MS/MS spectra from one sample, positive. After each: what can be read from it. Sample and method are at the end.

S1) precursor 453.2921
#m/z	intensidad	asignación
80.0543	0.102
89.0584	0.287
133.0856	0.264
144.0788	0.075	C8H11NNa+
146.0931	0.082	C8H13NNa+
155.0996	0.102
166.0894	0.090
177.1121	0.186
238.1407	1.000	C11H21NNaO3+
239.1447	0.173
-> Ion C22H42N2NaO6+, likely [2M+Na]+ of C11H21NO3; structure open. Likely class: Carboxylic acids and derivatives. This ion alone may not settle the call. Retention time: 232 s.

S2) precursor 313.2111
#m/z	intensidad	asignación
86.0953	0.115	C5H12N+
116.0695	1.000	C5H10NO2+
117.0712	0.033
130.0868	0.046
170.1538	0.173	C10H20NO+
198.1494	0.184
236.1642	0.085	C14H22NO2+ (loss of C2H7NO2)
248.1612	0.043
294.1710	0.050
311.1951	0.147
-> Ion C16H29N2O4+, likely [M+H]+ of C16H28N2O4; structure open. A better scan would help confirm this. Retention time: 235 s.

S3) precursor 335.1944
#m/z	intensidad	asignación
137.0836	0.022	C8H11NO+•
138.0514	0.083	C5H9NNaO2+
153.0995	0.020	C6H14N2NaO+
207.0718	0.022
238.1411	0.199	C11H21NNaO3+ (loss of C5H7NO)
249.0447	0.027
319.0592	0.025
333.0851	0.020
333.2057	0.024
335.1931	1.000	precursor
-> Ion C16H28N2NaO4+, likely [M+Na]+ of C16H28N2O4; structure open. Retention time: 235 s.

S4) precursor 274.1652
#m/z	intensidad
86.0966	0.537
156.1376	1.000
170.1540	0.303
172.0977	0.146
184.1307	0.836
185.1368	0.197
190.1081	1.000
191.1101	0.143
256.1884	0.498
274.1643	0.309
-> Ion formula C13H24NO5+; adduct and structure open. A better scan would help confirm this. Retention time: 240 s.

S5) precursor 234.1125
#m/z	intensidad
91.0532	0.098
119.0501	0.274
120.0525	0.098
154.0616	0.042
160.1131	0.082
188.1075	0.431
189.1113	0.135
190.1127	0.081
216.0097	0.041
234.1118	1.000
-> Ion formula C13H16NO3+; adduct and structure open. Retention time: 241 s.

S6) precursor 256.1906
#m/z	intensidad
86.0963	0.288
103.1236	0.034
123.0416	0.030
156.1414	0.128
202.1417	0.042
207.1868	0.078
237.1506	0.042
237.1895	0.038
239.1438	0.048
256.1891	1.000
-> Ion C14H26NO3+, likely [M+H]+ of C14H25NO3; structure open. Retention time: 242 s.

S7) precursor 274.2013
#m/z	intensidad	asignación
86.0954	0.903	C5H12N+
87.0984	0.142
132.1009	0.134	C6H14NO2+
143.1057	0.102	C8H15O2+
156.1371	1.000	C9H18NO+
157.1376	0.077
184.1341	0.971
256.1899	0.956	C14H26NO3+ (loss of H2O)
257.1934	0.301
274.2003	0.085	precursor
-> Ion C14H28NO4+, likely [M+H]+ of C14H27NO4; structure open. Retention time: 242 s.

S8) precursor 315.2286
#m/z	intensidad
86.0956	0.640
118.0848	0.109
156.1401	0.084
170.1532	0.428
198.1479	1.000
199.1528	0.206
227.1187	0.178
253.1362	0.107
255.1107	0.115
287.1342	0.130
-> Fragments with one fitting formula: 86.0956 C5H12N+. Ranked ion formulas (unconfirmed): C16H31N2O4+ (39% of fragment height). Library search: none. Retention time: 249 s.

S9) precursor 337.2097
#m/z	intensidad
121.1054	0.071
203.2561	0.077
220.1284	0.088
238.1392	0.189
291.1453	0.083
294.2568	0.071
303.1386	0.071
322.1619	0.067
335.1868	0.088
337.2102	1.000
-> No formula scored well. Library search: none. Retention time: 249 s.

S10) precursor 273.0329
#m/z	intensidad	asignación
85.0724	0.044
95.0843	0.044
116.0488	0.048	C8H6N+
129.9939	0.081
130.9957	0.062
144.0439	1.000	C9H6NO+
145.0492	0.121
184.1174	0.048
255.8006	0.046
273.0326	0.215	precursor
-> Tentative composition C13H9N2O3S+. A better scan would help confirm this. Retention time: 251 s.
Structure candidates for C13H8N2O3S [M+H]+, most likely first: Indolokine A5, O=C(O)c1csc(C(=O)c2c[nH]c3ccccc23)n1, p=0.25; 1H-indole-3-carbonyl 1,3-thiazole-4-carboxylate, O=C(OC(=O)c1c[nH]c2ccccc12)c1cscn1, p=0.05; not listed, p=0.70

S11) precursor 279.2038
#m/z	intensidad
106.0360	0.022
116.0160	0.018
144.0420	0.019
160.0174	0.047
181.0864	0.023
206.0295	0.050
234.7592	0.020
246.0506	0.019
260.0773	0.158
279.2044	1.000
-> Ion formula C14H28N2NaO2+; adduct and structure open. This ion alone may not settle the call. Retention time: 253 s.

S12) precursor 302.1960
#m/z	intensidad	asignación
85.0272	0.126	C4H5O2+
86.0962	0.535	C5H12N+
87.1009	0.071
170.1515	0.771
198.1471	1.000	C11H20NO2+
199.1533	0.151
218.1372	0.138	C10H20NO4+ (loss of C5H8O)
243.1629	0.081
279.0939	0.094
302.1988	0.249	precursor
-> Tentative composition C15H28NO5+. Retention time: 256 s.

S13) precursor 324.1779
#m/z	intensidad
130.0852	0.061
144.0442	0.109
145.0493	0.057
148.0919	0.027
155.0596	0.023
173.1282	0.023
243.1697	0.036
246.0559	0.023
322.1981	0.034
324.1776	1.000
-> Tentative composition C15H27NNaO5+. This ion alone may not settle the call. Retention time: 257 s.

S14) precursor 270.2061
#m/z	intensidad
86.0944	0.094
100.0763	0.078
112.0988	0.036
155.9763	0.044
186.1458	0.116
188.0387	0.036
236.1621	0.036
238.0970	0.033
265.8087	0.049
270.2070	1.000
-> Tentative composition C15H28NO3+. A better scan would help confirm this. Retention time: 260 s.

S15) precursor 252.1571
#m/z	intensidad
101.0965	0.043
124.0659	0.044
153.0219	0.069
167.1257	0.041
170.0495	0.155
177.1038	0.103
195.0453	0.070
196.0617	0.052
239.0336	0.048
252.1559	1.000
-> Ion formula C12H23NNaO3+; adduct and structure open. This ion alone may not settle the call. Retention time: 263 s.

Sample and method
Organism: Homo sapiens
Instrument: maXis
Preparation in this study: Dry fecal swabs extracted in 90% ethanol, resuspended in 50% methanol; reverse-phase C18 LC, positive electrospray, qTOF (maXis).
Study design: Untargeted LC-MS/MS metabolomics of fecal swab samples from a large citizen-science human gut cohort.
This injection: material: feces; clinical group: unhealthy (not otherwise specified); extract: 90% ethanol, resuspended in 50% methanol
Title: AmericanGut3K dataset
Repository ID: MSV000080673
